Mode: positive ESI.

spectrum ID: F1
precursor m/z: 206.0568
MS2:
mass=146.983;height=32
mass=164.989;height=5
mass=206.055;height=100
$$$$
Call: Ion formula probably C5H14NNaO4P+. This scan alone may not settle the call. RT 16 s.

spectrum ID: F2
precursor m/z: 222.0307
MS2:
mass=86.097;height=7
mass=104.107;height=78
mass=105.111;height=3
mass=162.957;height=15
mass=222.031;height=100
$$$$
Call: [M+K]+ of C5H14NO4P, probably Phosphocholine, C[N+](C)(C)CCOP(=O)([O-])O. Class: Organic phosphoric acids and derivatives. RT 17 s.
Structure candidates for C5H14NO4P [M+K]+, most likely first: 0.78 Phosphocholine, C[N+](C)(C)CCOP(=O)([O-])O; 0.22 none of these
Peak formulas, by exact mass: 86.097 C5H12N+; 104.107 C5H14NO+ choline; 162.957 C2H5KO4P+ (C3H9N lost); 222.031 C5H14KNO4P+ precursor

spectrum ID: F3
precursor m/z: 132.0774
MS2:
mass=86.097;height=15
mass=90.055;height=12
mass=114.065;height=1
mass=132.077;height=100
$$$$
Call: Ion formula C4H10N3O2+; adduct and structure open. RT 19 s.

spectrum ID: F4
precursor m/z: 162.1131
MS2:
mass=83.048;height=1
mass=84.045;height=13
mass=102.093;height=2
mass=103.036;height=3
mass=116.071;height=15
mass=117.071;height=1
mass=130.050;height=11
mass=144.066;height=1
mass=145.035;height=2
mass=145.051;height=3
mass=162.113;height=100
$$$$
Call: Ion formula C7H16NO3+; adduct and structure open. This scan alone may not settle the call. RT 20 s.
Peak formulas, by exact mass: 84.045 C4H6NO+ (C3H10O2 lost); 116.071 C5H10NO2+ (C2H6O lost); 162.113 C7H16NO3+ precursor

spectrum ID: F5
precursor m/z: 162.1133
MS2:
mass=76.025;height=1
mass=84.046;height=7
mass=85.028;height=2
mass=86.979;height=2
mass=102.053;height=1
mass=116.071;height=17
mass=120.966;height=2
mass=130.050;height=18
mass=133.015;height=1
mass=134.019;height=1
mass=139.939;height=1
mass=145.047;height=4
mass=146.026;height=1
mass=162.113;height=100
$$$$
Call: Ion formula C7H16NO3+; adduct and structure open. This scan alone may not settle the call. RT 22 s.

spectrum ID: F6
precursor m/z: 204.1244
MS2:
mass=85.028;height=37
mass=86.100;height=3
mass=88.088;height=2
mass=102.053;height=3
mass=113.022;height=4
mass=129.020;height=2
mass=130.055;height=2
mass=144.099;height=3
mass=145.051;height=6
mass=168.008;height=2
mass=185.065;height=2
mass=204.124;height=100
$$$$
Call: Ion formula probably C9H18NO4+. This scan alone may not settle the call. RT 22 s.
Structure candidates for C9H18NO4 [M+H]+, most likely first: 0.30 Acetylcarnitine, CC(=O)OC(CC(=O)O)C[N+](C)(C)C; 0.70 none of these
Peak formulas, by exact mass: 85.028 C4H5O2+; 204.124 C9H18NO4+ precursor

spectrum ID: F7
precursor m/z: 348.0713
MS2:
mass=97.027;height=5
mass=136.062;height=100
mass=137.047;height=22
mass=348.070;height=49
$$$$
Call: [M+H]+ of C10H14N5O7P, probably adenosine 5'-monophosphate, Nc1ncnc2c1ncn2C1OC(COP(=O)(O)O)C(O)C1O. Class: Purine nucleotides. RT 23 s.
Structure candidates for C10H14N5O7P [M+H]+, most likely first: 0.80 adenosine 5'-monophosphate, Nc1ncnc2c1ncn2C1OC(COP(=O)(O)O)C(O)C1O; 0.03 3'-AMP, Nc1ncnc2c1ncn2C1OC(CO)C(OP(=O)(O)O)C1O; 0.17 none of these
Peak formulas, by exact mass: 136.062 C5H6N5+ protonated adenine; 348.070 C10H15N5O7P+ precursor

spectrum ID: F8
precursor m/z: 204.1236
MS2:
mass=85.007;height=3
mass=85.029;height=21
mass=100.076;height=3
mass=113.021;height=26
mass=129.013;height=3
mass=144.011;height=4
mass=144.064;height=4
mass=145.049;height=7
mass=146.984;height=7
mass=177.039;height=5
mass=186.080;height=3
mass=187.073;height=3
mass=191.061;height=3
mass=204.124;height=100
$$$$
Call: Ion formula probably C9H18NO4+. RT 23 s.

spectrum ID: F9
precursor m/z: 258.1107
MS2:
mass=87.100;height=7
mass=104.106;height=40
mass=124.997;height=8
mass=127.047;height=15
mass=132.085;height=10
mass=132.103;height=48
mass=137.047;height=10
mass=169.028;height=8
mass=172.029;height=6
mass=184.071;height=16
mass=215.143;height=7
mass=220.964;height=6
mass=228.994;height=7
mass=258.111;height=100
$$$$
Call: Ion formula probably C8H21NO6P+. RT 23 s.

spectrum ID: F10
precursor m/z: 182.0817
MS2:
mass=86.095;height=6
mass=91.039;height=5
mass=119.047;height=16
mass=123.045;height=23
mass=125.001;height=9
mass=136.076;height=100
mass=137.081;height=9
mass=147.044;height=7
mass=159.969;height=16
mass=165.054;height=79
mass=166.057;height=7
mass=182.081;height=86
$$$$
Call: [M+H]+ of C9H11NO3: Tyrosine, NC(Cc1ccc(O)cc1)C(=O)O. Class: Carboxylic acids and derivatives. This scan alone may not settle the call. RT 23 s.
Structure candidates for C9H11NO3 [M+H]+, most likely first: 0.91 Tyrosine, NC(Cc1ccc(O)cc1)C(=O)O; 0.09 none of these
Peak formulas, by exact mass: 91.039 C3H7O3+ (C6H5N lost); 136.076 C8H10NO+ tyrosine immonium; 147.044 C9H7O2+ (H2O + NH3 lost); 165.054 C9H9O3+ (NH3 lost); 182.081 C9H12NO3+ precursor

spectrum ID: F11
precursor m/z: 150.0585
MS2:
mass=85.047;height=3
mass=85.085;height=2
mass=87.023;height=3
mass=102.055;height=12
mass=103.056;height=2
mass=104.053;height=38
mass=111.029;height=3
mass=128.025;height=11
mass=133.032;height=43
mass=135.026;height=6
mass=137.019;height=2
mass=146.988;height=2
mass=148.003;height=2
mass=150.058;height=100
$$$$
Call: [M+H]+ of C5H11NO2S, probably Methionine, CSCCC(N)C(=O)O. Class: Carboxylic acids and derivatives. This scan alone may not settle the call. RT 24 s.
Structure candidates for C5H11NO2S [M+H]+, most likely first: 0.85 Methionine, CSCCC(N)C(=O)O; 0.15 none of these
Peak formulas, by exact mass: 102.055 C4H8NO2+ (CH4S lost); 104.053 C4H10NS+ (CH2O2 lost); 133.032 C5H9O2S+ (NH3 lost); 150.058 C5H12NO2S+ precursor

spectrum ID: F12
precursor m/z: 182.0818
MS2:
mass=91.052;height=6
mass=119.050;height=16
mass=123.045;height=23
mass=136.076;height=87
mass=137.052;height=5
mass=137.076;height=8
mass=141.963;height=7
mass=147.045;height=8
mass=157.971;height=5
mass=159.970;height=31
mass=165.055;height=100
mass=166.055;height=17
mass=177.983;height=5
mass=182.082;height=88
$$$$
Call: [M+H]+ of C9H11NO3: Tyrosine, NC(Cc1ccc(O)cc1)C(=O)O. Class: Carboxylic acids and derivatives. This scan alone may not settle the call. RT 25 s.
Structure candidates for C9H11NO3 [M+H]+, most likely first: 0.91 Tyrosine, NC(Cc1ccc(O)cc1)C(=O)O; 0.09 none of these
Peak formulas, by exact mass: 119.050 C8H7O+ (CH5NO2 lost); 123.045 C7H7O2+ (C2H5NO lost); 136.076 C8H10NO+ tyrosine immonium; 147.045 C9H7O2+ (H2O + NH3 lost); 165.055 C9H9O3+ (NH3 lost); 182.082 C9H12NO3+ precursor

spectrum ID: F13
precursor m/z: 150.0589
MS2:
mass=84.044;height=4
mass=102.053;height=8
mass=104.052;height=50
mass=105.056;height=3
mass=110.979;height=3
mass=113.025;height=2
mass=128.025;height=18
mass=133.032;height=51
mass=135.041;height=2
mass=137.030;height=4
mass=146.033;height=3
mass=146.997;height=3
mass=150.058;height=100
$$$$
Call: [M+H]+ of C5H11NO2S, probably Methionine, CSCCC(N)C(=O)O. Class: Carboxylic acids and derivatives. This scan alone may not settle the call. RT 25 s.
Structure candidates for C5H11NO2S [M+H]+, most likely first: 0.83 Methionine, CSCCC(N)C(=O)O; 0.17 none of these
Peak formulas, by exact mass: 84.044 C4H6NO+ (CH6OS lost); 104.052 C4H10NS+ (CH2O2 lost); 133.032 C5H9O2S+ (NH3 lost); 150.058 C5H12NO2S+ precursor

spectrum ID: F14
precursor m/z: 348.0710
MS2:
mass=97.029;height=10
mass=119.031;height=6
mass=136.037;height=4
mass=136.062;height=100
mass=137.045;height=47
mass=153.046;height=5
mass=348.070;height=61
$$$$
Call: [M+H]+ of C10H14N5O7P; probably adenosine 5'-monophosphate, Nc1ncnc2c1ncn2C1OC(COP(=O)(O)O)C(O)C1O or a near isomer. Class: Purine nucleotides. RT 25 s.
Structure candidates for C10H14N5O7P [M+H]+, most likely first: 0.25 2'-Adenylic acid, Nc1ncnc2c1ncn2C1OC(CO)C(O)C1OP(=O)(O)O; 0.20 adenosine 5'-monophosphate, Nc1ncnc2c1ncn2C1OC(COP(=O)(O)O)C(O)C1O; 0.09 N=c1ncn(C2OC(COP(=O)(O)O)C(O)C2O)c2nc[nH]c12; 0.07 3'-AMP, Nc1ncnc2c1ncn2C1OC(CO)C(OP(=O)(O)O)C1O; 0.05 Alpha-adenosine monophosphate, Nc1ncnc2ncn(C3OC(COP(=O)(O)O)C(O)C3O)c12; 0.34 none of these
Peak formulas, by exact mass: 97.029 C5H5O2+; 136.062 C5H6N5+; 348.070 C10H15N5O7P+ precursor

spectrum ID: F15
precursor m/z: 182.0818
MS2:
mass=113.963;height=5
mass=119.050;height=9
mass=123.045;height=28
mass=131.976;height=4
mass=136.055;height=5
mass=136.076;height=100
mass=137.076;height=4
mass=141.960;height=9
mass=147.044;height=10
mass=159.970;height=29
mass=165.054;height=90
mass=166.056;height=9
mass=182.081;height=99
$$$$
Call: Neutral losses: NH3 to 165.054, CH2O2 to 136.076. Candidate ion formulas, none certain: C9H12NO3+, score 0.93. Top candidate: [M+H]+ of C9H11NO3. Assuming C9H12NO3+: main product ions: 165.054 C9H9O3+, 147.044 C9H7O2+, 136.076 C8H10NO+, 123.045 C7H7O2+, 119.050 C8H7O+. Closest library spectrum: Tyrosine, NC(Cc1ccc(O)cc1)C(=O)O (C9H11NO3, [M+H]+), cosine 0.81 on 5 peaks; too weak to name it. RT 26 s.

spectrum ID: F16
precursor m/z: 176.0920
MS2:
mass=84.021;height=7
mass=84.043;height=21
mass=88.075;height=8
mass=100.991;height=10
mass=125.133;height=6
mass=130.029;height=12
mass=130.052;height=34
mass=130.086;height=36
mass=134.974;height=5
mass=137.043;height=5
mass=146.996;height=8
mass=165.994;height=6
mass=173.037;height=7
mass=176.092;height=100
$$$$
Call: Ion C7H14NO4+, likely [M+H]+ of C7H13NO4; structure open. RT 28 s.

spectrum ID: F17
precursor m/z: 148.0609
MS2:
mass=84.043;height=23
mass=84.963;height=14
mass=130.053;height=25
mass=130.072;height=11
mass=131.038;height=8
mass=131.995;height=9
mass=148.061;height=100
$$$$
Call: Ion formula C5H10NO4+; adduct and structure open. RT 29 s.

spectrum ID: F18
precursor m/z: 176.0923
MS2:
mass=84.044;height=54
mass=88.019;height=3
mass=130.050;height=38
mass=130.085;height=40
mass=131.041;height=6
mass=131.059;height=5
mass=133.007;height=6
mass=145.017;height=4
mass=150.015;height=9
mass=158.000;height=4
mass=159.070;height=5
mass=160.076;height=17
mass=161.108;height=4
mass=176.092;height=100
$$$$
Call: Tentatively Poly(gamma-ethyl L-glutamate), CCOC(=O)CCC(N)C(=O)O (C7H13NO4, [M+H]+). Class: Carboxylic acids and derivatives. This scan alone may not settle the call. RT 29 s.
Structure candidates for C7H13NO4 [M+H]+, most likely first: 0.54 Poly(gamma-ethyl L-glutamate), CCOC(=O)CCC(N)C(=O)O; 0.04 2-(ethylamino)pentanedioic acid, CCNC(CCC(=O)O)C(=O)O; 0.03 4-amino-5-ethoxy-5-oxopentanoic acid, CCOC(=O)C(N)CCC(=O)O; 0.39 none of these
Peak formulas, by exact mass: 84.044 C4H6NO+ (C3H8O3 lost); 130.050 C5H8NO3+ (C2H6O lost); 176.092 C7H14NO4+ precursor

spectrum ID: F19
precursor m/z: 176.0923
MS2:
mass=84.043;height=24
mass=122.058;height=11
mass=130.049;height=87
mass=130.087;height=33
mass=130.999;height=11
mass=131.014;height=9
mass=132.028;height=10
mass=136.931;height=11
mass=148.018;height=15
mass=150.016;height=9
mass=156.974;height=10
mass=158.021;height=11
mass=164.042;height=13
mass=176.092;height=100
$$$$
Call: Ion formula probably C7H14NO4+. RT 30 s.

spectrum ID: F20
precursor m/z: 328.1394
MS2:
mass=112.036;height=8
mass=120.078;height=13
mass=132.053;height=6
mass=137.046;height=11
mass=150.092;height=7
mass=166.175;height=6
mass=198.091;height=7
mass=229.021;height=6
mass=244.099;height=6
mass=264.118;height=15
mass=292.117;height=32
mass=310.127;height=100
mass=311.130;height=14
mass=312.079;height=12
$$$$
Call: Ion formula probably C15H22NO7+. RT 33 s.

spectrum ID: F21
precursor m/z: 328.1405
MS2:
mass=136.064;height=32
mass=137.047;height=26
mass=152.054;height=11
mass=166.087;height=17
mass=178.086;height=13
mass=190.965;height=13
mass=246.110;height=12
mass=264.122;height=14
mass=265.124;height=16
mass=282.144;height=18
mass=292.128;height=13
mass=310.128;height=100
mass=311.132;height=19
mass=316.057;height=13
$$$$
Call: Ion formula probably C15H22NO7+. This scan alone may not settle the call. RT 34 s.

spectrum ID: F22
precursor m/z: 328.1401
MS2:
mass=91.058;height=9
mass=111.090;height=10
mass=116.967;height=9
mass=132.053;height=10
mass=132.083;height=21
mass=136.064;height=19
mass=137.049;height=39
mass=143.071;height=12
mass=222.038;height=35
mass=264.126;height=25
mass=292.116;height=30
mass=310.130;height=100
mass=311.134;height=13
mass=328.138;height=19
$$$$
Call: Ion formula probably C15H22NO7+. This scan alone may not settle the call. RT 35 s.

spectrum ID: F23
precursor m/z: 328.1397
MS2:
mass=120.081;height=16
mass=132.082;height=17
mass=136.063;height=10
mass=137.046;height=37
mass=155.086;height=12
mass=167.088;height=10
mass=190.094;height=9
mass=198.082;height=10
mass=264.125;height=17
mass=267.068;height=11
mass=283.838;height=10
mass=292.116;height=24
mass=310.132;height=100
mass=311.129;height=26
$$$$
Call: Ion formula probably C15H22NO7+. RT 37 s.

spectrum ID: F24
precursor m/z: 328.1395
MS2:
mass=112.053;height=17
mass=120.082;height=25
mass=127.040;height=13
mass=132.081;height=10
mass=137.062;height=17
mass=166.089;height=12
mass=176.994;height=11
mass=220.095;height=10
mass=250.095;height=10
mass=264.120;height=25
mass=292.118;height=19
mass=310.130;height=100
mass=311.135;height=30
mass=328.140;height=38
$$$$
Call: Ion C15H22NO7+, likely [M+H]+ of C15H21NO7; structure open. RT 38 s.
Peak formulas, by exact mass: 132.081 C9H10N+; 292.118 C15H18NO5+ (2 H2O lost); 310.130 C15H20NO6+ (H2O lost); 328.140 C15H22NO7+ precursor

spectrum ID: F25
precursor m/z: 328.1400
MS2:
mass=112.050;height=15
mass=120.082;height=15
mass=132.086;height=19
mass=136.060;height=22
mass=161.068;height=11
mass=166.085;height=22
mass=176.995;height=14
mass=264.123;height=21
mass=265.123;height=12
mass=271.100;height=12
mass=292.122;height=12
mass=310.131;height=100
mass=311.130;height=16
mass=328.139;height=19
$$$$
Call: Ion formula probably C15H22NO7+. RT 39 s.

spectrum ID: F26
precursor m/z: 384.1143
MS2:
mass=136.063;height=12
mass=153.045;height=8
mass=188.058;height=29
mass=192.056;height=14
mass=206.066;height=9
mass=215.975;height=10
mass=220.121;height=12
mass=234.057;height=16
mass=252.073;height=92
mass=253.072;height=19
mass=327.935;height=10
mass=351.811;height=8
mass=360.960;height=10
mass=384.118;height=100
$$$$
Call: Tentatively S-N6-succinyladenosine, O=C(O)CC(Nc1ncnc2c1ncn2C1OC(CO)C(O)C1O)C(=O)O (C14H17N5O8, [M+H]+). RT 42 s.
Structure candidates for C14H17N5O8 [M+H]+, most likely first: 0.51 S-N6-succinyladenosine, O=C(O)CC(Nc1ncnc2c1ncn2C1OC(CO)C(O)C1O)C(=O)O; 0.49 none of these
Peak formulas, by exact mass: 136.063 C5H6N5+; 188.058 C8H6N5O+; 206.066 C7H12NO6+; 220.121 C12H16N2O2+•; 252.073 C9H10N5O4+; 384.118 C14H18N5O8+ precursor

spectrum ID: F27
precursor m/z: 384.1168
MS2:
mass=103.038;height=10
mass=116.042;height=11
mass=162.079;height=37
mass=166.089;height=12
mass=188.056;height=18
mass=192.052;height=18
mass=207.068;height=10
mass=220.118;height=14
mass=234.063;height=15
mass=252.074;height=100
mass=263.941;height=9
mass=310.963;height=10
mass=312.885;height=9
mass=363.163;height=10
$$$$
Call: Neutral losses: C5H8O4 to 252.074. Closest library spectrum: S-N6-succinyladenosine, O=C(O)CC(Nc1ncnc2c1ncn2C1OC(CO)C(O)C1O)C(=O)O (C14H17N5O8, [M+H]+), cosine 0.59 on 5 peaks; too weak to name it. RT 45 s.

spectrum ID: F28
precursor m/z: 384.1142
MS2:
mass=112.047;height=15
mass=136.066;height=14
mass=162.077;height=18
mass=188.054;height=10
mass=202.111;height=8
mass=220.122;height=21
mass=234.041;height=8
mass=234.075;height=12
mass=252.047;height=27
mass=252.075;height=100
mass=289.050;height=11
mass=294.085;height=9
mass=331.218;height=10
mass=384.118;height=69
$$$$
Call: [M+H]+ of C14H17N5O8; probably S-N6-succinyladenosine, O=C(O)CC(Nc1ncnc2c1ncn2C1OC(CO)C(O)C1O)C(=O)O or a near isomer. RT 46 s.
Structure candidates for C14H17N5O8 [M+H]+, most likely first: 0.45 S-N6-succinyladenosine, O=C(O)CC(Nc1ncnc2c1ncn2C1OC(CO)C(O)C1O)C(=O)O; 0.55 none of these
Peak formulas, by exact mass: 220.122 C12H16N2O2+•; 234.075 C10H10N4O3+•; 252.047 C6H10N3O8+; 252.075 C11H12N2O5+•; 384.118 C14H18N5O8+ precursor

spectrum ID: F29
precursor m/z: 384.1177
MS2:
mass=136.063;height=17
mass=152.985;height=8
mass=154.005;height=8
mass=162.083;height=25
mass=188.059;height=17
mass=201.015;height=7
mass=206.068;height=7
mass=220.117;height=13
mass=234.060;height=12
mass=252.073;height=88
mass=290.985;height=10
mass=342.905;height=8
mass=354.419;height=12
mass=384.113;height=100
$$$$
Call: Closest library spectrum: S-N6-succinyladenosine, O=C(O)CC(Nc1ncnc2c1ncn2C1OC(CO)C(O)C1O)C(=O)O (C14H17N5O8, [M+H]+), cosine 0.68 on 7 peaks; too weak to name it. RT 46 s.

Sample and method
Organism: Mus musculus
Mass spectrometer: maXis
Study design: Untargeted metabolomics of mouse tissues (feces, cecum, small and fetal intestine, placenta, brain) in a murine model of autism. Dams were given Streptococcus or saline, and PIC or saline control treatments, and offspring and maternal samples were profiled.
Run details: material: fetal intestine; treatment: Streptococcus with saline
Project: CalTech murine model autism study
Keywords: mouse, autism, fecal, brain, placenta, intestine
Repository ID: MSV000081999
